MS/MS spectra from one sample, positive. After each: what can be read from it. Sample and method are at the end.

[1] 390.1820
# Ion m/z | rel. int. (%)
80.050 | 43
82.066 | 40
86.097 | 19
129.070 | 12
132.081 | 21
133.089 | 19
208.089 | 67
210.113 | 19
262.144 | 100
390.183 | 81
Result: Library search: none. No confident formula. By mass alone: 132.081 C9H10N+, 129.070 C10H9+, 86.097 C5H12N+, 82.066 C5H8N+, 80.050 C5H6N+. Often a marker: 86.097 (leucine or isoleucine immonium); isomers are possible. RT = 7.7 min

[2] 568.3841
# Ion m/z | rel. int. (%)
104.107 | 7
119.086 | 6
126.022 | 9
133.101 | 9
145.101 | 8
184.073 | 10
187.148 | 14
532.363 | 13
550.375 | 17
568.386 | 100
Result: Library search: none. No confident formula. Precursor loses H2O to 550.375. By mass alone: 119.086 C9H11+, 104.107 C5H14NO+. Often a marker: 104.107 (choline); isomers are possible. RT = 8.5 min

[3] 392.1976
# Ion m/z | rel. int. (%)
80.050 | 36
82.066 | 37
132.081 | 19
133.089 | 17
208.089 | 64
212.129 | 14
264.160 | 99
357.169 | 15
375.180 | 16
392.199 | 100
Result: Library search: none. No confident formula. By mass alone: 132.081 C9H10N+, 82.066 C5H8N+, 80.050 C5H6N+. RT = 7.9 min

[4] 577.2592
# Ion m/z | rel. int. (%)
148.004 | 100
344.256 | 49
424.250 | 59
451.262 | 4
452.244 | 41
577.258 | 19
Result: Best ion formula, uncertain: C24H46N2NaO8S2+. (p = 0.61). RT = 7.3 min.
Peaks:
577.258: C24H46N2NaO8S2+ precursor
451.262: C22H40N2NaO4S+
424.250: C21H39NNaO4S+
344.256: C20H35NNaO2+

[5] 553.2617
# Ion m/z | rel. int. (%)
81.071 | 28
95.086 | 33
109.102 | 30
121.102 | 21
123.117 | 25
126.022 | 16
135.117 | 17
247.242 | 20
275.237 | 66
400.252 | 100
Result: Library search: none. No confident formula. By mass alone: 135.117 C10H15+, 123.117 C9H15+, 121.102 C9H13+, 109.102 C8H13+, 95.086 C7H11+, 81.071 C6H9+. RT = 7.3 min

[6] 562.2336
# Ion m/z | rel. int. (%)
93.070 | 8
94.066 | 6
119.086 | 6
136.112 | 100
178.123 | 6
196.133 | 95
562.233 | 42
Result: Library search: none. Ranked ion formulas (unconfirmed): C21H40NO16+ (score 0.85, explains 96%); C34H32N3O5+ (score 0.13, explains 96%). If C21H40NO16+: peaks explained: 196.133 C11H18NO2+, 178.123 C11H16NO+, 136.112 C9H14N+, 119.086 C9H11+, 94.066 C6H8N+, 93.070 C7H9+. RT = 8.2 min

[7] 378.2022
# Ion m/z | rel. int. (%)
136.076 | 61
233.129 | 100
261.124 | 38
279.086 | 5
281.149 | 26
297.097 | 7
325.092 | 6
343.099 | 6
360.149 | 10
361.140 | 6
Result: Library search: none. Ranked ion formulas (unconfirmed): C19H28N3O5+ (score 0.41, explains 53%). By mass alone: 136.076 C8H10NO+. Often a marker: 136.076 (tyrosine immonium); isomers are possible. RT = 3.3 min

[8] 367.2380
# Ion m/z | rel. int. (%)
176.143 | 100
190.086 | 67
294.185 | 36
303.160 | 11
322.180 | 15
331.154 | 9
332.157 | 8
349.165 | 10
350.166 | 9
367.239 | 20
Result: Likely 2-Benzyl-2-dimethylamino-1-(4-morpholinophenyl)-1-butanone, CCC(Cc1ccccc1)(C(=O)c1ccc(N2CCOCC2)cc1)N(C)C (C23H30N2O2, [M+H]+). Class: Oxazinanes. (p = 0.83). RT = 6.4 min.
Ranked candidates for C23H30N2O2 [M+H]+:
0.83 2-Benzyl-2-dimethylamino-1-(4-morpholinophenyl)-1-butanone, CCC(Cc1ccccc1)(C(=O)c1ccc(N2CCOCC2)cc1)N(C)C
0.17 other
Peaks:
367.239: C23H31N2O2+ precursor
294.185: C20H24NO+
190.086: C11H12NO2+ (*C(=O)c1ccc(N2CCOCC2)cc1)
176.143: C12H18N+ (*C(CC)(Cc1ccccc1)N(C)C)

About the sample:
Source given for the study: environmental samples
MS platform: Q Exactive
Preparation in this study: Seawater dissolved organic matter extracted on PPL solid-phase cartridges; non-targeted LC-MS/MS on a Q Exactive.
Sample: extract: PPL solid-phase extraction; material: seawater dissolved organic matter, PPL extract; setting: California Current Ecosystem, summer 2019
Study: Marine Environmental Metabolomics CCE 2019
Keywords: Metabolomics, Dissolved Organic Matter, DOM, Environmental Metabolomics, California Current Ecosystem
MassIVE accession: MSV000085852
